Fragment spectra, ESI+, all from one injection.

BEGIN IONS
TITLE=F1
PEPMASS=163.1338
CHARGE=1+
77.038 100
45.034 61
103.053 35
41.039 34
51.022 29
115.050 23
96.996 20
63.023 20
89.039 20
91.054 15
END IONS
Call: Ion C8H19O3+, likely [M+H]+ of C8H18O3; structure open. RT 3.2 min.

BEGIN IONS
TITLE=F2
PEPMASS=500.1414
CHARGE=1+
137.024 100 C7H5O3+
139.039 48 C7H7O3+
155.035 37 C7H7O4+
93.033 19 C6H5O+
109.028 8 C6H5O2+
81.034 7 C5H5O+
111.043 7
167.034 6 C8H7O4+
69.033 5 C4H5O+
311.022 5
END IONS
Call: Ion C21H26NO13+, likely [M+NH4]+ of C21H22O13; structure open. RT 2.5 min.
Candidates for C21H22O13 [M+NH4]+, with the chance of each: O=C(O)Cc1c(O)cc(OC2OC(CO)C(O)C(O)C2O)cc1OC(=O)c1ccc(O)c(O)c1 (15%); something else (85%)

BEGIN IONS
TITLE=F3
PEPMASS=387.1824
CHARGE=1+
105.069 100 C8H9+
79.054 18 C6H7+
55.055 14 C4H7+
83.085 8 C6H11+
103.053 8
77.038 7 C6H5+
107.086 4
69.071 3
106.073 2
70.067 2
END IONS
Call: Ion C22H27O6+, likely [M+H]+ of C22H26O6; structure open. RT 4.9 min.
Candidates for C22H26O6 [M+H]+, with the chance of each: Cc1ccc(C2OC3COC(c4ccc(C)cc4)OC3C(C(O)CO)O2)cc1 (46%); Tofogliflozin, CCc1ccc(Cc2ccc3c(c2)C2(OC3)OC(CO)C(O)C(O)C2O)cc1 (3%); something else (51%)

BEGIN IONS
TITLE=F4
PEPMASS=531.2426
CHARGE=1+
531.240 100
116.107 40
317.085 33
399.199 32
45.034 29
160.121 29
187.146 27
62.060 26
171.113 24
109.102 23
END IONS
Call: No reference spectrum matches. Formula: undetermined. Losses from the precursor: C5H8O4 to 399.199. Low-mass fragments fit 116.107 C6H14NO+, 109.102 C8H13+, 62.060 C2H8NO+. RT 4.0 min.

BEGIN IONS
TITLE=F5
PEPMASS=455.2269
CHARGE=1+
293.171 100 C15H26NaO4+
161.061 27
121.014 22 C3H5O5+
271.144 16
292.158 14
165.058 14
275.158 12
95.047 11 C4H8NaO+
95.009 10
55.055 10 C4H7+
END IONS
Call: Ion C21H36NaO9+, likely [M+Na]+ of C21H36O9; structure open. A better scan would help confirm this. RT 3.4 min.

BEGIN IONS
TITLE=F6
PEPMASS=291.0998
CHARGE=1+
130.066 100 C9H8N+
132.082 69 C9H10N+
142.066 40 C10H8N+
115.055 31 C9H7+
118.066 30 C8H8N+
159.092 26 C10H11N2+
167.061 23 C11H7N2+
170.061 18 C11H8NO+
157.077 16 C10H9N2+
117.059 12
END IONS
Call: [M+H]+ of C14H14N2O5; probably Malonyltryptophan, O=C(O)CC(=O)NC(Cc1c[nH]c2ccccc12)C(=O)O or a near isomer. Class: Carboxylic acids and derivatives. RT 3.0 min.
Candidates for C14H14N2O5 [M+H]+, with the chance of each: Malonyltryptophan, O=C(O)CC(=O)NC(Cc1c[nH]c2ccccc12)C(=O)O (23%); something else (77%)

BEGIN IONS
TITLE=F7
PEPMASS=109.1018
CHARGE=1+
41.039 100 C3H5+ loss of C5H8
77.039 78
55.053 33
53.038 32 C4H5+ loss of C4H8
51.023 20 C4H3+ loss of C4H10
79.055 16 C6H7+ loss of C2H6
65.037 6
67.052 5
END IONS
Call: Ion formula probably C8H13+. RT 3.1 min.

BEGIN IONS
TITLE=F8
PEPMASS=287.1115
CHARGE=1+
128.062 100 C10H8+•
213.053 64
55.018 61 C3H3O+
109.028 56 C6H5O2+
81.034 53 C5H5O+
137.024 47 C7H5O3+
188.049 40
121.029 35 C7H5O2+
173.057 31
123.043 28 C7H7O2+
END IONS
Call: Ion formula probably C11H20NaO7+. A better scan would help confirm this. RT 2.5 min.

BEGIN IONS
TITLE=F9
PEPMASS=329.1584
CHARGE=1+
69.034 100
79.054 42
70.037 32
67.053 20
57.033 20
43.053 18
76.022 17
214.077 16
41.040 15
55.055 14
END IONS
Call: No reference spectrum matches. Formula: undetermined. Low-mass fragments fit 79.054 C6H7+, 69.034 C4H5O+, 57.033 C3H5O+, 55.055 C4H7+, 43.053 C3H7+. RT 2.8 min.

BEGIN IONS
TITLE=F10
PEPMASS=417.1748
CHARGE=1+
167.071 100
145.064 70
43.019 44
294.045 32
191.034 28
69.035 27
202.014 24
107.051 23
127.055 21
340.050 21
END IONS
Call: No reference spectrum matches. Formula: undetermined. Low-mass fragments fit 127.055 C10H7+. RT 3.3 min.

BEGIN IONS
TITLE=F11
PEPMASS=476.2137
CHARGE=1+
69.034 100 C4H5O+
85.030 89
57.034 66 C3H5O+
115.038 44 C5H7O3+
97.029 37 C5H5O2+
87.044 37 C4H7O2+
41.040 30
73.028 19 C3H5O2+
59.049 16 C3H7O+
137.061 15
END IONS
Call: Ion C21H34NO11+, likely [M+NH4]+ of C21H30O11; structure open. RT 3.2 min.
Candidates for C21H30O11 [M+NH4]+, with the chance of each: 2-Methoxy-4-allylphenyl 6-O-apio-furanosyl-glucopyranoside, C=CCc1ccc(OC2OC(COC3OCC(O)(CO)C3O)C(O)C(O)C2O)c(OC)c1 (12%); Gein, C=CCc1ccc(OC2OC(COC3OCC(O)C(O)C3O)C(O)C(O)C2O)c(OC)c1 (12%); something else (76%)

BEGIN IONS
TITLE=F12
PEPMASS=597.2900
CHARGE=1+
409.183 100 C19H30NaO8+
597.286 94 precursor
183.063 84 C7H12NaO4+
211.095 66 C9H16NaO4+
171.102 48 C9H15O3+
227.127 47 C10H20NaO4+
125.060 37 C7H9O2+
437.215 35
125.096 34 C8H13O+
197.079 24 C8H14NaO4+
END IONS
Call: Ion formula probably C28H46NaO12+. RT 5.0 min.

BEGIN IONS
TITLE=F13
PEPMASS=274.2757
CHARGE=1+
43.055 100 C3H7+
58.070 32
57.070 30 C4H9+
71.070 23
70.064 15
68.050 15 C4H6N+
44.049 13 C2H6N+
42.032 13
71.088 12
74.060 11 C3H8NO+
END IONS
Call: Tentatively Lauryldiethanolamine, CCCCCCCCCCCCN(CCO)CCO or a related isomer (C16H35NO2, [M+H]+). RT 4.6 min.
Candidates, with the chance of each: Lauryldiethanolamine, CCCCCCCCCCCCN(CCO)CCO as [M+H]+ (34%); Palmitic acid, CCCCCCCCCCCCCCCC(=O)O as [M+NH4]+ (5%); something else (61%)

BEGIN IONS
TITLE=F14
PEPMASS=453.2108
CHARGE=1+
291.158 100
93.071 21 C7H9+
453.209 20 precursor
195.079 20
145.101 18 C11H13+
85.029 17 C4H5O2+
137.057 17 C6H10NaO2+
247.167 17 C14H24NaO2+
205.061 15
61.030 14
END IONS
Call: Ion formula probably C21H34NaO9+. A better scan would help confirm this. RT 3.5 min.

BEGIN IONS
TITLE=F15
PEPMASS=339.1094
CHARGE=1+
119.049 100 C8H7O+
147.044 65 C9H7O2+
91.054 42 C7H7+
65.039 4 C5H5+
117.034 4
89.039 3
83.047 3
145.028 2
148.048 2
136.049 2
END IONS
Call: Tentatively 4-P-Coumaroylquinic acid, O=C(C=Cc1ccc(O)cc1)OC1C(O)CC(O)(C(=O)O)CC1O or a related isomer (C16H18O8, [M+H]+). RT 2.6 min.
Candidates for C16H18O8 [M+H]+, with the chance of each: O=C(C=Cc1ccc(O)cc1)OC1CC(O)(C(=O)O)CC(O)C1O (30%); 4-P-Coumaroylquinic acid, O=C(C=Cc1ccc(O)cc1)OC1C(O)CC(O)(C(=O)O)CC1O (12%); something else (58%)

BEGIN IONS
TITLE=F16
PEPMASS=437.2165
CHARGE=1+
109.101 100 C8H13+
121.102 67 C9H13+
171.118 64 C13H15+
67.055 63 C5H7+
43.018 59 C2H3O+
161.134 57
167.085 54 C13H11+
123.044 52 C7H7O2+
107.085 52 C8H11+
131.081 48
END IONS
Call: Ion formula probably C21H34NaO8+. RT 4.0 min.

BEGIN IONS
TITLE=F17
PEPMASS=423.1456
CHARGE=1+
107.050 100 C7H7O+
123.045 97 C7H7O2+
151.040 66 C8H7O3+
121.065 37 C8H9O+
147.045 26 C9H7O2+
109.028 17 C6H5O2+
135.045 16
193.049 15 C10H9O4+
161.060 13 C10H9O2+
81.034 9 C5H5O+
END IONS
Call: Ion formula probably C24H23O7+. RT 3.6 min.

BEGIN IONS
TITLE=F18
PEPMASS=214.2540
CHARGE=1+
43.055 100 C3H7+
46.066 85 C2H8N+
57.070 52 C4H9+
41.039 50 C3H5+
90.903 13
55.055 8
117.956 5
44.049 4 C2H6N+
88.077 4
95.084 3
END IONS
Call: Tentatively N,N-Dimethyldodecylamine, CCCCCCCCCCCCN(C)C or a related isomer (C14H31N, [M+H]+). Class: Organonitrogen compounds. RT 4.9 min.
Candidates for C14H31N [M+H]+, with the chance of each: N,N-Dimethyldodecylamine, CCCCCCCCCCCCN(C)C (64%); something else (36%)

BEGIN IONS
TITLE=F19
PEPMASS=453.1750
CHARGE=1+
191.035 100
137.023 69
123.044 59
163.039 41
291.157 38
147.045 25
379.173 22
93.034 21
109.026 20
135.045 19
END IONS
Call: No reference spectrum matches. Formula: undetermined. Losses from the precursor: C2H2O3 to 379.173. Low-mass fragments fit 123.044 C7H7O2+, 93.034 C6H5O+. RT 3.4 min.

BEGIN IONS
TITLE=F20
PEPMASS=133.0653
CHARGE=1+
77.038 100 C6H5+ loss of C3H4O
51.022 31
103.053 21
94.041 15 C6H6O+•
53.038 14 C4H5+ loss of C5H4O
64.029 12
91.051 7
81.032 6
55.052 6
41.037 6
END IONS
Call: Ion C9H9O+, likely [M+H]+ of C9H8O; structure open. RT 2.3 min.
Candidates for C9H8O [M+H]+, with the chance of each: 2H-1-Benzopyran, C1=Cc2ccccc2OC1 (10%); Acrylophenone, C=CC(=O)c1ccccc1 (8%); something else (82%)

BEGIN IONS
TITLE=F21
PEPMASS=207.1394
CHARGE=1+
41.039 100 C3H5+
69.034 79 C4H5O+
43.018 12 C2H3O+
79.053 9
45.034 8 C2H5O+
107.049 8 C7H7O+
55.054 7 C4H7+
65.039 6 C5H5+
73.064 6 C4H9O+
71.936 5
END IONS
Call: Ion formula probably C13H19O2+. RT 4.2 min.

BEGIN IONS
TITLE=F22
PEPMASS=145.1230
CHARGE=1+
41.039 100 C3H5+
43.019 55 C2H3O+
67.055 43 C5H7+ loss of C3H10O2
43.056 33
62.983 32
55.055 27 C4H7+ loss of C4H10O2
65.038 18 C5H5+ loss of C3H12O2
143.068 17
63.023 13
51.024 11
END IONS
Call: Ion C8H17O2+, likely [M+H]+ of C8H16O2; structure open. RT 2.3 min.
Candidates for C8H16O2 [M+H]+, with the chance of each: Valproic acid, CCCC(CCC)C(=O)O (13%); something else (87%)

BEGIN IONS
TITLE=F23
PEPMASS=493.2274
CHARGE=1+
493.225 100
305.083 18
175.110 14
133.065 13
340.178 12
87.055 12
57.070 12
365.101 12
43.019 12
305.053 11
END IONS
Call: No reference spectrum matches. Formula: undetermined. Low-mass fragments fit 87.055 C3H7N2O+, 57.070 C4H9+. RT 2.9 min.

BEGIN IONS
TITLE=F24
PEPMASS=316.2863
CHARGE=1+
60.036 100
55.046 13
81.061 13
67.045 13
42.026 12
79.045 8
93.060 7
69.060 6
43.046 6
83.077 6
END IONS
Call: Ion formula probably C18H38NO3+. Some main peaks are unassigned, so the spectrum may be mixed. RT 4.9 min.

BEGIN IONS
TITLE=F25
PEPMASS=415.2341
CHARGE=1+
55.055 100 C4H7+
97.101 37 C7H13+
83.085 27 C6H11+
69.069 12 C5H9+
67.055 11 C5H7+
79.055 11 C6H7+
43.018 9 C2H3O+
81.070 9 C6H9+
125.096 8 C8H13O+
107.086 7 C8H11+
END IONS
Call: Ion formula probably C21H35O8+. A better scan would help confirm this. RT 4.4 min.

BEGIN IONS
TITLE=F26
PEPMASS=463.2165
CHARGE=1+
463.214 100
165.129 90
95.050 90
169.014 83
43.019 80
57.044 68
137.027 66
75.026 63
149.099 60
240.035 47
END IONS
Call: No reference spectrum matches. Formula: undetermined. Low-mass fragments fit 57.044 C2H5N2+. RT 3.0 min.

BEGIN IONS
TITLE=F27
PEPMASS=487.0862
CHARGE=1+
324.023 100 C15H9NaO7+•
325.163 57
99.043 42 C5H7O2+
107.048 38 C5H8NaO+
97.022 33
313.060 32
69.037 30
137.061 29 C8H9O2+
69.070 29 C5H9+
161.132 29
END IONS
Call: Ion formula probably C21H20NaO12+. Class: Flavonoids. RT 3.0 min.
Candidates for C21H20O12 [M+Na]+, with the chance of each: Hyperoside, O=c1c(OC2OC(CO)C(O)C(O)C2O)c(-c2ccc(O)c(O)c2)oc2cc(O)cc(O)c12 (25%); something else (75%)

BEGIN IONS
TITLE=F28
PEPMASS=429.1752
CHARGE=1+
267.121 100 C12H20NaO5+
139.038 37 C7H7O3+
203.052 29 C6H12NaO6+
143.031 24 C4H8NaO4+
82.067 24
292.957 19
127.065 18
205.118 17
201.056 6 C12H9O3+
266.096 4
END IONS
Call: Ion C18H30NaO10+, likely [M+Na]+ of C18H30O10; structure open. A better scan would help confirm this. RT 3.0 min.

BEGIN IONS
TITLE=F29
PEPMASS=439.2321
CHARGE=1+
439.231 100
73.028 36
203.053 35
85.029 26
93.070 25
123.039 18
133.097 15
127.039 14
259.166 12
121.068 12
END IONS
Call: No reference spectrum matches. Formula: undetermined. Losses from the precursor: C6H12O6 to 259.166. Low-mass fragments fit 133.097 C5H13N2O2+, 127.039 C6H7O3+, 93.070 C7H9+, 85.029 C4H5O2+, 73.028 C3H5O2+. RT 3.5 min.

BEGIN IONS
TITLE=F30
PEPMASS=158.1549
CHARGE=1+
41.039 100 C3H5+
46.029 62 CH4NO+
72.937 25
67.055 15 C5H7+ loss of C4H13NO
71.929 12
57.070 11 C4H9+
98.025 2
END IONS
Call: Ion C9H20NO+, likely [M+H]+ of C9H19NO; structure open. Class: Carboxylic acids and derivatives. RT 4.6 min.

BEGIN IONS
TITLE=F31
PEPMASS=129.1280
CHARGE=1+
41.039 100 C3H5+ loss of C5H12O
55.055 30 C4H7+ loss of C4H10O
69.069 10 C5H9+ loss of C3H8O
67.055 6
53.039 1
END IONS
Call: Ion C8H17O+, likely [M+H]+ of C8H16O; structure open. RT 3.5 min.
Candidates for C8H16O [M+H]+, with the chance of each: 1-Octen-3-ol, C=CC(O)CCCCC (31%); CC(C)=CCCC(C)O (4%); something else (65%)

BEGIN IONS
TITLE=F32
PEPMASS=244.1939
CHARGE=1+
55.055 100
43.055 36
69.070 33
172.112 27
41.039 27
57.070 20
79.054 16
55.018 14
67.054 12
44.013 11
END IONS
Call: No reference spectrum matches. Formula: undetermined. Low-mass fragments fit 172.112 C12H14N+, 43.055 C3H7+, 41.039 C3H5+. RT 4.2 min.

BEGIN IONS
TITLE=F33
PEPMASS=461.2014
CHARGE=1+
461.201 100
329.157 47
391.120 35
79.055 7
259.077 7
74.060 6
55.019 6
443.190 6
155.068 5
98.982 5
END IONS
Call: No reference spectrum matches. Formula: undetermined. Losses from the precursor: H2O to 443.190, C5H8O4 to 329.157. Low-mass fragments fit 74.060 C3H8NO+, 55.019 C3H3O+. RT 2.7 min.

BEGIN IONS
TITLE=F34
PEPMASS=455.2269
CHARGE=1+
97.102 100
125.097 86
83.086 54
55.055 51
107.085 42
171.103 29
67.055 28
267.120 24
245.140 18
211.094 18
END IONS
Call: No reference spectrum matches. Formula: undetermined. Low-mass fragments fit 125.097 C8H13O+, 107.085 C8H11+, 97.102 C7H13+, 83.086 C6H11+, 67.055 C5H7+. RT 4.4 min.

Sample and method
Method: positive ESI, C18, iterative data-dependent MS/MS, collision energy 40 eV
Run type: pooled QC
Project: Apple Fruit Methanolic Extraction of Metabolites - Data Dependent LC-MSMS
